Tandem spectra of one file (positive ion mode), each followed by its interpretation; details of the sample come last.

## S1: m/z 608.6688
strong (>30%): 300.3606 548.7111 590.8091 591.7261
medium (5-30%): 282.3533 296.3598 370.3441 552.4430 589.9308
Best ion formula, uncertain: C41H86NO+. Observed at 68.4 min.

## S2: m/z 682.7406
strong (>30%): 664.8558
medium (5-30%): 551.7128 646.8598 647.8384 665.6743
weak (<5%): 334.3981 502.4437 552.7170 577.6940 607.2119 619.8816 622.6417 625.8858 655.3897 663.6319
Reads as inorganic or metal-containing ion. A better scan would help confirm this. Observed at 68.4 min.

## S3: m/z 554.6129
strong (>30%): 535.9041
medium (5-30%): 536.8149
Reads as inorganic or metal-containing ion. Observed at 69.0 min.

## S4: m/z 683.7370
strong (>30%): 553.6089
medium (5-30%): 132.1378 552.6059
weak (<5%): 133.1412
Reads as inorganic or metal-containing ion. A better scan would help confirm this. Observed at 69.0 min.

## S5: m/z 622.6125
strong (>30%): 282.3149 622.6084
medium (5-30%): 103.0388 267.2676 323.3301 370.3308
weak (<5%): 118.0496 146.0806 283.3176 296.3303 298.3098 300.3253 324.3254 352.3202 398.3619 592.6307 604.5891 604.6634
Low-mass fragments fit 103.0388 C4H7O3+. Candidate ion formulas, none certain: C40H80NO3+ (score 0.58, explains 86%). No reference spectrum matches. Observed at 68.9 min.

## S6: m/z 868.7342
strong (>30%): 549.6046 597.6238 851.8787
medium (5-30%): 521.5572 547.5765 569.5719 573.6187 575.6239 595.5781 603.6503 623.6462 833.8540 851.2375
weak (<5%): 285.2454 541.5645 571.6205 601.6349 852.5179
Best ion formula, uncertain: C55H98NO6+. Observed at 68.8 min.

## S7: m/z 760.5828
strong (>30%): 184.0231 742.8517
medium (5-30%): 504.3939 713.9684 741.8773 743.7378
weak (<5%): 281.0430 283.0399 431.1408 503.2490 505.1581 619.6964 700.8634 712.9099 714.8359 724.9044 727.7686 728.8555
Tentatively the lipid PC 34:1 (C42H82NO8P, [M+H]+). Observed at 68.8 min.

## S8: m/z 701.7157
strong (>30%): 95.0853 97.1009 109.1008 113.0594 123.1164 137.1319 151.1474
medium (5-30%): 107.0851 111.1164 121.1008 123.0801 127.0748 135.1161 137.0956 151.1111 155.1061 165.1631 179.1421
Low-mass fragments fit 151.1474 C11H19+, 137.1319 C10H17+, 123.1164 C9H15+, 109.1008 C8H13+, 95.0853 C7H11+. Candidate ion formulas, none certain: C48H93O2+ (score 0.75, explains 100%). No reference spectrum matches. Observed at 69.1 min.

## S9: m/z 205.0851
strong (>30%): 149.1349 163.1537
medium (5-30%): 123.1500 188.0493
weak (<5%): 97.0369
Best ion formula, uncertain: C12H13O3+. Much of the strong signal is not assigned to this ion. Observed at 69.0 min.

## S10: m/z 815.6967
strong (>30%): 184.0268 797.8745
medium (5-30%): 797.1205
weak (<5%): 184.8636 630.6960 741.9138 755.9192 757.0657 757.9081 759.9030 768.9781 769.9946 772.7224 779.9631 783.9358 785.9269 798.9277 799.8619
Best ion formula, uncertain: C47H96N2O6P+. Observed at 69.1 min.

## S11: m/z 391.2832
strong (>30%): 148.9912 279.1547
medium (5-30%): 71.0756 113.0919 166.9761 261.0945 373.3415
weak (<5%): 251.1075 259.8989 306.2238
Best ion formula, uncertain: C24H39O4+. A better scan would help confirm this. Much of the strong signal is not assigned to this ion. Observed at 69.0 min.

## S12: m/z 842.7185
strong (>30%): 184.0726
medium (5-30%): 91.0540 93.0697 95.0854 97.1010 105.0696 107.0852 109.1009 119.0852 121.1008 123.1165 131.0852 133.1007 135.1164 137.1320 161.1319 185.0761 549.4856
Low-mass fragments fit 135.1164 C10H15+, 121.1008 C9H13+, 109.1009 C8H13+, 95.0854 C7H11+, 91.0540 C7H7+. No confident formula. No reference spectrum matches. Observed at 68.6 min.

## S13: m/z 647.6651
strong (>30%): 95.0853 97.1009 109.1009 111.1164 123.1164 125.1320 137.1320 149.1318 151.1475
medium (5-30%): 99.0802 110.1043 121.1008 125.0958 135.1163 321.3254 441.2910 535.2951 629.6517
Losses from the precursor: H2O to 629.6517. C44H87O2+; most likely C44H86O2 as [M+H]+. No structure assigned. Observed at 68.5 min.

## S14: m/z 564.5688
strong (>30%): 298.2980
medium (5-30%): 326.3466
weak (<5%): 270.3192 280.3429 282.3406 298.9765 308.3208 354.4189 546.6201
Best ion formula, uncertain: C37H74NO2+. A better scan would help confirm this. Much of the strong signal is not assigned to this ion. Observed at 68.5 min.

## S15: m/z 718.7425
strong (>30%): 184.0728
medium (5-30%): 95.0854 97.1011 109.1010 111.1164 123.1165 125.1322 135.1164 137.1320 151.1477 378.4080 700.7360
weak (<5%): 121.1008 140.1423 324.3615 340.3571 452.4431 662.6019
Low-mass fragments fit 123.1165 C9H15+, 111.1164 C8H15+, 109.1010 C8H13+, 97.1011 C7H13+, 95.0854 C7H11+. No confident formula. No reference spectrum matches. Observed at 69.2 min.

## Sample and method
Source: Homo sapiens
MS platform: LTQ Orbitrap Velos
Material: primary lung fibroblasts
Treatment: mock infection (control)
Time: 0 h
Method: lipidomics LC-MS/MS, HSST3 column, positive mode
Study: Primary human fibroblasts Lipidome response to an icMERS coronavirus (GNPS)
